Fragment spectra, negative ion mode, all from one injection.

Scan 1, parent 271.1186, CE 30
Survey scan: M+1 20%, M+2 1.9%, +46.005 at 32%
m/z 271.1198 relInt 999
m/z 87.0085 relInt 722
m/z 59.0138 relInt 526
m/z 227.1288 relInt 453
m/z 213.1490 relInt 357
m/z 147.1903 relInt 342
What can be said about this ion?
Neutral losses: CO2 to 227.1288. Ion formula probably C13H19O6-. Retention 17.5 min.

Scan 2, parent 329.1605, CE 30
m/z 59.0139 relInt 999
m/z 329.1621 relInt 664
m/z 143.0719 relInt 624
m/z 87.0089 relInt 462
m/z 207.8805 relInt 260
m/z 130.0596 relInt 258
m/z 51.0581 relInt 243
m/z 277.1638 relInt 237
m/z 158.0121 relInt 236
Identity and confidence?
Ion formula probably C16H25O7-. A better scan would help confirm this. The spectrum may be mixed. Retention 17.5 min.

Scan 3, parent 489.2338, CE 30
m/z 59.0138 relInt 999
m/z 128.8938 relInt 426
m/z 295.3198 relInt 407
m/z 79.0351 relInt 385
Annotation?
Ion formula probably C23H37O11-. Another ion of the same compound would help confirm this. Much of the strong signal is not assigned to this ion. The spectrum may be mixed. Retention 17.5 min.

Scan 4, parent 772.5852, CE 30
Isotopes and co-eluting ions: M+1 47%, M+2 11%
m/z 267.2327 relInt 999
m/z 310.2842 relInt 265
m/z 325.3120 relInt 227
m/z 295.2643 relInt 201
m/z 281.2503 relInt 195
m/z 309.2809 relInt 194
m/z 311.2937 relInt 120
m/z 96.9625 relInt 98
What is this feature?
C43H83NO8P-; most likely C43H84NO8P as [M-H]-. No structure assigned. Likely class: Glycerophospholipids. Retention 17.5 min.

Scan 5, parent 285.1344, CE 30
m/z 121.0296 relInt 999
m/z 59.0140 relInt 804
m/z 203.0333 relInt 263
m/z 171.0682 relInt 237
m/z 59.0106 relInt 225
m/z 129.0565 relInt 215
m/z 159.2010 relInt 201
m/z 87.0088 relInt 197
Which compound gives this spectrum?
Ion formula C14H21O6-; adduct and structure open. A better scan would help confirm this. The spectrum may be mixed. Retention 17.5 min.

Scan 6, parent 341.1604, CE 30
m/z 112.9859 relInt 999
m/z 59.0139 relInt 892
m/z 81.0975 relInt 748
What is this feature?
Ion formula probably C17H25O7-. A better scan would help confirm this. The spectrum may be mixed. Retention 17.5 min.

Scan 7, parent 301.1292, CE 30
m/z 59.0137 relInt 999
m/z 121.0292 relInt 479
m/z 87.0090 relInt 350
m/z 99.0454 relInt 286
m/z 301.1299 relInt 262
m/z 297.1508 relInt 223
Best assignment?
Ion formula probably C14H21O7-. The spectrum may be mixed. Retention 17.5 min.

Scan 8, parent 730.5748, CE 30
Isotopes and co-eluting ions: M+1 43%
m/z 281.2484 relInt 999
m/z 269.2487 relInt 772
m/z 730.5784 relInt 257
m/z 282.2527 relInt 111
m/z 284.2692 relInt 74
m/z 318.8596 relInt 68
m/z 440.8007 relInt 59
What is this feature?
C41H81NO7P-; most likely C41H82NO7P as [M-H]-. No structure assigned. Retention 17.5 min.

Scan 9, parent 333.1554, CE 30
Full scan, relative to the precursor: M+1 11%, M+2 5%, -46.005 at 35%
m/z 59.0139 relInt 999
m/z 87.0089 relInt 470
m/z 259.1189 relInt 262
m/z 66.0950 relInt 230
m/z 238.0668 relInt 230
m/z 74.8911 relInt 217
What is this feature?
Ion formula probably C15H25O8-. Retention 17.5 min.

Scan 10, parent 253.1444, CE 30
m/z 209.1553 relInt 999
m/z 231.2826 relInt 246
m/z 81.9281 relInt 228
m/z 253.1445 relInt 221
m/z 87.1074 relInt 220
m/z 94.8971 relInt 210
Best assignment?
Neutral losses: CO2 to 209.1553. C14H21O4-; most likely C14H22O4 as [M-H]-. No structure assigned. The spectrum may be mixed. Retention 17.5 min.
Possible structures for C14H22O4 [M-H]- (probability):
- 0.26 C=C1C(=O)OC(CCCCCCCC)C1C(=O)O
- 0.04 4-methyl-2-octyl-5-oxo-2H-furan-3-carboxylic acid, CCCCCCCCC1OC(=O)C(C)=C1C(=O)O
- 0.70 none of these

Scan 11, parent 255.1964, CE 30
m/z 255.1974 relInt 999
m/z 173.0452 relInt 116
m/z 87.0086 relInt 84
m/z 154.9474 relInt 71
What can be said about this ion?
Ion formula probably C15H27O3-. The spectrum may be mixed. Retention 17.5 min.

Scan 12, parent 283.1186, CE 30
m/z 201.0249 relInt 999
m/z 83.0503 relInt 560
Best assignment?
Ion formula probably C14H19O6-. A better scan would help confirm this. The spectrum may be mixed. Retention 17.5 min.

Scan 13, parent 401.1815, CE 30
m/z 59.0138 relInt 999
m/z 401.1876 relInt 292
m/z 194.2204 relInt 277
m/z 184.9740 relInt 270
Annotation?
Ion formula probably C19H29O9-. A better scan would help confirm this. The spectrum may be mixed. Retention 17.5 min.

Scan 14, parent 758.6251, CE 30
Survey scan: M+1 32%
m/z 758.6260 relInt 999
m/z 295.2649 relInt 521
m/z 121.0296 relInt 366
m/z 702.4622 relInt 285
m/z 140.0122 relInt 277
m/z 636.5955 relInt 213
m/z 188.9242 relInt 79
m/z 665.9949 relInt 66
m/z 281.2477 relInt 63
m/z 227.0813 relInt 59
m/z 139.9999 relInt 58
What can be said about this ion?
Tentatively the lipid PE-Cer 41:1;O2 (C43H87N2O6P, [M-H]-). The selected precursor is its M+1 isotope peak. Retention 17.5 min.

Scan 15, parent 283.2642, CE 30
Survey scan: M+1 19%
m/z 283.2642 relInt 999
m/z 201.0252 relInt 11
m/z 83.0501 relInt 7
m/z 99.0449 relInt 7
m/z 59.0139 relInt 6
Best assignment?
Ion formula probably C18H35O2-. A better scan would help confirm this. Retention 17.5 min.

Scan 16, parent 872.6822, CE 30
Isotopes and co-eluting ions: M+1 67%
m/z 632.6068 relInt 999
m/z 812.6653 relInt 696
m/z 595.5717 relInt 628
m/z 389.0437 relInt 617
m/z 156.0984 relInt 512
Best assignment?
Ion formula probably C49H94NO11-. Retention 17.5 min.

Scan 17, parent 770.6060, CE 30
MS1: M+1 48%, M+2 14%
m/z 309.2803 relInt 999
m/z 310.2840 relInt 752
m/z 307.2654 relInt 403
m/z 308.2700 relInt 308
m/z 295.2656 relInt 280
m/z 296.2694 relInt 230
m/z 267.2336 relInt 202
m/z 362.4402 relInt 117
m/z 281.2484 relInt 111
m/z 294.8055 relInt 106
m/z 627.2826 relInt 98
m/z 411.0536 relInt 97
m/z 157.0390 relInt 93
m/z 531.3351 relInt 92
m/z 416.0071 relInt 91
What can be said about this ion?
C44H85NO7P-; most likely C44H86NO7P as [M-H]-. No structure assigned. Retention 17.5 min.

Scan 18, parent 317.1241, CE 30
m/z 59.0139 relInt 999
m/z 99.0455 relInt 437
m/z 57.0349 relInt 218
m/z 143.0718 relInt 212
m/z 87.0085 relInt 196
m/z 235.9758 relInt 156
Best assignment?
Ion formula C14H21O8-; adduct and structure open. A better scan would help confirm this. The spectrum may be mixed. Retention 17.5 min.

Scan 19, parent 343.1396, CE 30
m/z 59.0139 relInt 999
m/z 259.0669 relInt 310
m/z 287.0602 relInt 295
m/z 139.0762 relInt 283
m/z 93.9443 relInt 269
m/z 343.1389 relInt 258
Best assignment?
Ion formula probably C16H23O8-. The spectrum may be mixed. Retention 17.5 min.

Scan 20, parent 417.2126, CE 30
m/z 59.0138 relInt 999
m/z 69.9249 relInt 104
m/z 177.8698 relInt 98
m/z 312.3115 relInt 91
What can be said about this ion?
Ion formula probably C20H33O9-. The spectrum may be mixed. Retention 17.5 min.

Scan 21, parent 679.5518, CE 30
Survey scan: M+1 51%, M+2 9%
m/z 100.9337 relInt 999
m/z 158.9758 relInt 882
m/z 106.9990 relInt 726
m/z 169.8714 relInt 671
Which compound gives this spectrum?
Reads as inorganic or metal-containing ion. Retention 17.5 min.

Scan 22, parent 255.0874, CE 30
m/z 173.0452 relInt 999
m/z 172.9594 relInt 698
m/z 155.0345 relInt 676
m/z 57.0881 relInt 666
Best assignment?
Ion formula probably C12H15O6-. A better scan would help confirm this. The spectrum may be mixed. Retention 17.5 min.

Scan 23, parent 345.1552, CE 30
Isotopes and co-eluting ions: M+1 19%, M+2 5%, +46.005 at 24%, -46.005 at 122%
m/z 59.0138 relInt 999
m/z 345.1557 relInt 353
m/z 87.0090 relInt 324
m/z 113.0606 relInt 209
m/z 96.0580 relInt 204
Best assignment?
Ion formula probably C16H25O8-. Retention 17.5 min.

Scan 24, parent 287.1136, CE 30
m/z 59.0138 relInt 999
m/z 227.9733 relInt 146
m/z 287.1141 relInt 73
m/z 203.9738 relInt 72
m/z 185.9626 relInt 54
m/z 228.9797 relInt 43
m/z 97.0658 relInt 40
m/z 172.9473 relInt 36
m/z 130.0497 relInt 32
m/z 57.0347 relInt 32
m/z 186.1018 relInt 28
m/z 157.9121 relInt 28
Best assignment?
Ion formula probably C13H19O7-. The spectrum may be mixed. Retention 17.5 min.

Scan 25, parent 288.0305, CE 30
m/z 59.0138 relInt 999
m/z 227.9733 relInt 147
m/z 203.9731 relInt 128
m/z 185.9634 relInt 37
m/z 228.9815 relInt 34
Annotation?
Formula candidates: C11H12Cl2N3O2- 0.80. Top candidate: [M-H]- of C11H13Cl2N3O2. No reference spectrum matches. The spectrum may be mixed. Retention 17.5 min.

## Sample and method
Source: Caenorhabditis elegans
Acquired on: Thermo Orbitrap ID-X Tribrid
Medium: NGM plates with OP50, 51 mM NaCl
Material: whole worms (day 1 adults)
Genotype: osm-8(dr170) mutant
Time: day 1 adult
Method: negative mode lipidomics, C18
Sample: sample source: C.Elegans tissue
Project: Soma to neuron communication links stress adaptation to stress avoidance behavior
